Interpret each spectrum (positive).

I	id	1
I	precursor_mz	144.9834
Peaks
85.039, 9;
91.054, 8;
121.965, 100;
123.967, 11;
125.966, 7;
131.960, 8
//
Tentative composition C5H2N2NaS+. A better scan would help confirm this. Some main peaks are unassigned, so the spectrum may be mixed. Retention 8.3 min.

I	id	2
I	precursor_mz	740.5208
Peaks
81.070, 5 <C6H9+>;
120.967, 16;
164.009, 30 <C2H8NNaO4P+>;
195.006, 5;
577.524, 6;
599.497, 4;
603.535, 5 <C37H72NaO4+ loss of C2H4NO4P>;
697.484, 12;
698.483, 4;
740.521, 100 <precursor>
//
Likely formula C39H76NO8P ([M+Na]+, ion C39H76NNaO8P+). Likely class: Glycerophospholipids. Retention 8.4 min.

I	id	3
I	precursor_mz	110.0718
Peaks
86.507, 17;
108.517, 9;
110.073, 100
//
The ion is C5H8N3+. A better scan would help confirm this. Retention 8.4 min.

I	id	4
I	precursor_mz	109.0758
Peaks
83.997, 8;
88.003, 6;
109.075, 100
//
Tentative composition C6H9N2+. A better scan would help confirm this. Retention 8.5 min.

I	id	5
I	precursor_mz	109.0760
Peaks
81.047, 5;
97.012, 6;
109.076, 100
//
Tentative composition C6H9N2+. A better scan would help confirm this. Retention 8.6 min.

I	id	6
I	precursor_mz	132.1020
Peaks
86.097, 100 <C5H12N+ loss of CH2O2>;
86.120, 4;
87.100, 8;
90.003, 6;
97.013, 5;
97.999, 6;
112.021, 6;
117.959, 2;
132.102, 55 <precursor>
//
Likely formula C6H13NO2 ([M+H]+, ion C6H14NO2+). A better scan would help confirm this. Retention 8.6 min.
Chance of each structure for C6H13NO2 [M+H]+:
  Leucine, CC(C)CC(N)C(=O)O, p=0.44
  Isoleucine, CCC(C)C(N)C(=O)O, p=0.07
  none of these, p=0.49

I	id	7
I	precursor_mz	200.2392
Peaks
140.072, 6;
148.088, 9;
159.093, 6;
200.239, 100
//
Tentative composition C13H30N+. A better scan would help confirm this. Retention 8.7 min.

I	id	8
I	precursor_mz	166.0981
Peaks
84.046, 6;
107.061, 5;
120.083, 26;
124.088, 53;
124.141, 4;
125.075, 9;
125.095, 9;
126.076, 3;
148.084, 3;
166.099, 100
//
The ion is C8H12N3O+. A better scan would help confirm this. Retention 8.7 min.

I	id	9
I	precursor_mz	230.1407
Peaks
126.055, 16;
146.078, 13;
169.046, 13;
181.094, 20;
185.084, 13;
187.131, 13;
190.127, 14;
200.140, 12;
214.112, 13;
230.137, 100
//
Formula: undetermined. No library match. Retention 8.8 min.

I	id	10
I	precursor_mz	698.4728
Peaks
95.088, 4;
120.966, 24;
146.008, 3 <C4H4NO5+>;
164.009, 32 <C2H8NNaO4P+>;
535.475, 11 <C34H63O4+ loss of C2H7NNaO4P>;
557.450, 6;
558.461, 3 <C30H66NNaO4P+ loss of C6H4O4>;
655.428, 18 <C34H65NaO8P+ loss of C2H5N>;
656.436, 6;
698.473, 100 <precursor>
//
Likely formula C36H70NO8P ([M+Na]+, ion C36H70NNaO8P+). Retention 8.8 min.

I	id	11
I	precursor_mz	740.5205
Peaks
83.086, 6 <C6H11+>;
95.086, 10 <C7H11+>;
120.966, 9;
164.010, 12;
308.296, 9 <C20H38NO+>;
339.288, 5;
603.535, 100;
604.539, 25;
697.470, 4;
740.521, 35 <precursor>
//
Likely the lipid PE 34:1 (C39H76NO8P, [M+Na]+). This ion alone may not settle the call. Retention 8.9 min.

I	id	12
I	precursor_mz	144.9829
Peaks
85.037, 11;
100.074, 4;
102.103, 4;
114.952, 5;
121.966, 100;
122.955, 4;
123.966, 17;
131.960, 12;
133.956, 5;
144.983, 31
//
Likely inorganic or metal-containing ion. Retention 8.9 min.

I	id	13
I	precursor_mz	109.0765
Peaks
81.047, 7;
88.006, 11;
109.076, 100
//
Tentative composition C6H9N2+. A better scan would help confirm this. Retention 9.0 min.

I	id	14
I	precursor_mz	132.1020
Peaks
86.097, 100 <C5H12N+ loss of CH2O2>;
97.010, 18;
106.013, 8;
109.019, 10;
111.018, 8;
121.971, 4;
123.940, 8;
124.967, 6;
132.103, 40 <precursor>
//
Tentatively Leucine, CC(C)CC(N)C(=O)O or a related isomer (C6H13NO2, [M+H]+). Retention 9.1 min.
Chance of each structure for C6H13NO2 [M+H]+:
  Leucine, CC(C)CC(N)C(=O)O, p=0.50
  Isoleucine, CCC(C)C(N)C(=O)O, p=0.07
  none of these, p=0.43

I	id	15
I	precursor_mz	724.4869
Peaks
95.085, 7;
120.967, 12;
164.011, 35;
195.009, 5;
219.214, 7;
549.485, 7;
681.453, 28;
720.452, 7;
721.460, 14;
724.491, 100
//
Tentative composition C38H72NNaO8P+. A better scan would help confirm this. Retention 9.2 min.

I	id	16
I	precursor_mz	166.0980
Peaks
83.059, 3;
107.062, 4;
120.083, 16;
121.082, 3;
124.056, 4;
124.087, 66 <C6H10N3+ loss of C2H2O>;
125.073, 7;
148.091, 8;
149.071, 3 <C8H9N2O+ loss of NH3>;
166.099, 100 <precursor>
//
Likely formula C8H11N3O ([M+H]+, ion C8H12N3O+). A better scan would help confirm this. Retention 9.2 min.
Chance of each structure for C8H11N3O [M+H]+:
  N-(2,4-diaminophenyl)acetamide, CC(=O)Nc1ccc(N)cc1N, p=0.10
  none of these, p=0.90

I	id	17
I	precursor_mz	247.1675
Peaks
80.949, 16;
124.087, 100 <C6H10N3+ loss of C6H9N3>;
148.083, 6;
164.097, 3;
165.104, 4;
177.051, 4;
190.156, 4;
200.864, 3;
206.146, 6;
247.164, 6 <precursor>
//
Tentative composition C12H19N6+. A better scan would help confirm this. Retention 9.3 min.

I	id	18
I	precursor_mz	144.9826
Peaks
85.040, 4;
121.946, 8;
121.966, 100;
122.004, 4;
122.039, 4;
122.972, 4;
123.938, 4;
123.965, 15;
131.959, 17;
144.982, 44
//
Likely inorganic or metal-containing ion. Retention 9.4 min.

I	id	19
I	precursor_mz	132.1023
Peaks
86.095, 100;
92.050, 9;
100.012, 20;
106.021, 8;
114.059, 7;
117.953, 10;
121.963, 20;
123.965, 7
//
The ion is C6H14NO2+. A better scan would help confirm this. Retention 9.5 min.

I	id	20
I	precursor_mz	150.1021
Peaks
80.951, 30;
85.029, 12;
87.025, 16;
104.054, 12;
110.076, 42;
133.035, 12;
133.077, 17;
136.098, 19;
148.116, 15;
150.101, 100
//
Fragments with one fitting formula: 136.098 C5H14NO3+. Formula: undetermined. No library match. Retention 9.5 min.

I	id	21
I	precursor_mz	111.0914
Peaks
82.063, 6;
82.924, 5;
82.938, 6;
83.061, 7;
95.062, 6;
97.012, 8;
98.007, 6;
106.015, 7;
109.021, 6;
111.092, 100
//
The ion is C6H11N2+. A better scan would help confirm this. Retention 9.6 min.

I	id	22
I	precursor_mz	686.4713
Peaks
95.086, 4 <C7H11+>;
109.100, 4 <C8H13+>;
120.966, 18;
164.008, 32 <C2H8NNaO4P+>;
239.238, 5 <C16H31O+>;
523.471, 16;
545.458, 9;
549.486, 8 <C33H66NaO4+ loss of C2H4NO4P>;
643.441, 13;
686.470, 100 <precursor>
//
Likely the lipid PE 30:0 (C35H70NO8P, [M+Na]+). Retention 9.6 min.

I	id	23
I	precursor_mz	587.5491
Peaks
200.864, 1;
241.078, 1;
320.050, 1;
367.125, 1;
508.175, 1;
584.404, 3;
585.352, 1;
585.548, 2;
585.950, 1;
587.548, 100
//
The ion is C36H72N2NaO2+. This ion alone may not settle the call. Retention 9.8 min.

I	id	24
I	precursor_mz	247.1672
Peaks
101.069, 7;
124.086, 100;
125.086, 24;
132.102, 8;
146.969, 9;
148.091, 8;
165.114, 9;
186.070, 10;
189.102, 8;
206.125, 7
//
The ion is C12H19N6+. A better scan would help confirm this. Retention 9.9 min.

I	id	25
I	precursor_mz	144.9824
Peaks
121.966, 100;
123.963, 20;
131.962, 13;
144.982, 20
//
Likely inorganic or metal-containing ion. Retention 9.9 min.

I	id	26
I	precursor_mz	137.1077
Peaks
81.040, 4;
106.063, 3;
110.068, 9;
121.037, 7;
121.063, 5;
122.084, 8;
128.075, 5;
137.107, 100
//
Tentative composition C8H13N2+. Retention 10.0 min.

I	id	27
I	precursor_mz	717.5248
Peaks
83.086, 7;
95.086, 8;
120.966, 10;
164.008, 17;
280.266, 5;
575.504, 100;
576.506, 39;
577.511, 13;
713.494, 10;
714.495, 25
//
Fragments with one fitting formula: 95.086 C7H11+, 83.086 C6H11+. Formula: undetermined. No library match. Retention 10.0 min.

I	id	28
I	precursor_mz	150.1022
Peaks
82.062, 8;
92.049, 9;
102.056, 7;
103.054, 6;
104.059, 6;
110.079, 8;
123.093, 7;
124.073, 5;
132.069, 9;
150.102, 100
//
Tentative composition C8H12N3+. A better scan would help confirm this. Retention 10.0 min.

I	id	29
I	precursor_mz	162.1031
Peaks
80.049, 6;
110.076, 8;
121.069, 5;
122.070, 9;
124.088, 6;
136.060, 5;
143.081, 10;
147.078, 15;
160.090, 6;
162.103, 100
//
Fragments with one fitting formula: 80.049 C5H6N+. Formula: undetermined. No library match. Retention 10.0 min.

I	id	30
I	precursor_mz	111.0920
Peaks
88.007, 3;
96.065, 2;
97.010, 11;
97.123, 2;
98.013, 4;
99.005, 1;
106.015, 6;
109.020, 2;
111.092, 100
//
Tentative composition C6H11N2+. A better scan would help confirm this. Retention 10.0 min.

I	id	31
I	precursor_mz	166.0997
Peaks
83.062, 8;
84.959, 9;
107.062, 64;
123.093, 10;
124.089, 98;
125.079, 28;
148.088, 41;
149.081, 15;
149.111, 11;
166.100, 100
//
Mass differences fit C2H2O to 124.089, HNCO to 123.093. Formula: undetermined. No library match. Retention 10.0 min.

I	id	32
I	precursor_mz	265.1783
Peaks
83.060, 4;
101.072, 4;
124.087, 16 <C6H10N3+ loss of C6H11N3O>;
142.098, 5 <C6H12N3O+ loss of C6H9N3>;
148.087, 29 <C8H10N3+ loss of C4H11N3O>;
165.114, 42 <C8H13N4+ loss of C4H8N2O>;
166.099, 11;
206.141, 69 <C10H16N5+ loss of C2H5NO>;
207.125, 100 <C10H15N4O+ loss of C2H6N2>;
208.126, 12
//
Tentative composition C12H21N6O+. This ion alone may not settle the call. Retention 10.0 min.

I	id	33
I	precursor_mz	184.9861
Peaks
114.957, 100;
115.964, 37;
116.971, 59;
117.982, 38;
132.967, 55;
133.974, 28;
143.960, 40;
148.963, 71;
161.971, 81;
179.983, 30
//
Likely inorganic or metal-containing ion. Retention 10.1 min.

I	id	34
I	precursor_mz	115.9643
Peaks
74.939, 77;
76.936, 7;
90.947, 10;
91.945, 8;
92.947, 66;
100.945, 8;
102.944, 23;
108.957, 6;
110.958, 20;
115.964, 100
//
Likely inorganic or metal-containing ion. Retention 10.1 min.

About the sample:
Source: Escherichia coli
Mass spectrometer: maXis 4G
Preparation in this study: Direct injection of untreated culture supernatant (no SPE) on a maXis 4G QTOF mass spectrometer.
Method: direct injection, maXis 4G
Extract: untreated, no SPE
Material: culture supernatant
Setting: American Gut bloom isolates
Data set: AMG Bloom Attack untreated supernatant
MassIVE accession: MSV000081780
